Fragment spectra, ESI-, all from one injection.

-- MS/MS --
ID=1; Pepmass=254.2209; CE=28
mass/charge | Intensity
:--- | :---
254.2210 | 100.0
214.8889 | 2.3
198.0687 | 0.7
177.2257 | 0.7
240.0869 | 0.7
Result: Tentative composition C16H29O2-. The selected precursor is its M+1 isotope peak. RT 899 s.

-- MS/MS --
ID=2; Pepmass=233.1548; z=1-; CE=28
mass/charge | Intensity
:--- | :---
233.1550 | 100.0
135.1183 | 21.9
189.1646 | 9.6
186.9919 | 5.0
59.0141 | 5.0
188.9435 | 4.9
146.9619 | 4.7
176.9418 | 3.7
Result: A weak lead: FA 15:4, C15H22O2, [M-H]-. Confidence 0.64. RT 900 s.
Peak formulas, by exact mass: 59.0141 = C2H3O2- | 135.1183 = C10H15- (loss of C5H6O2) | 189.1646 = C14H21- (loss of CO2) | 233.1550 = C15H21O2- (precursor)

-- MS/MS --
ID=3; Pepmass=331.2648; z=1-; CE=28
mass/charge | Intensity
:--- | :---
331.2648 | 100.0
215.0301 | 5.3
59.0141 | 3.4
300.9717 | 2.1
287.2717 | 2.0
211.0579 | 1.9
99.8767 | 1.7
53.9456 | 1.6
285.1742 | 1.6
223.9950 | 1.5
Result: Tentative composition C22H35O2-. A better scan would help confirm this. RT 900 s.

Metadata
Source: Mus musculus
Mass spectrometer: Thermo Q Exactive HF hybrid Orbitrap
Preparation in this study: Liver homogenised in PBS, SPLASH internal standards, Bligh-Dyer extraction, resuspended in methanol:chloroform 9:1; Vanquish UHPLC with Q Exactive HF, data-dependent acquisition, positive and negative ESI.
Study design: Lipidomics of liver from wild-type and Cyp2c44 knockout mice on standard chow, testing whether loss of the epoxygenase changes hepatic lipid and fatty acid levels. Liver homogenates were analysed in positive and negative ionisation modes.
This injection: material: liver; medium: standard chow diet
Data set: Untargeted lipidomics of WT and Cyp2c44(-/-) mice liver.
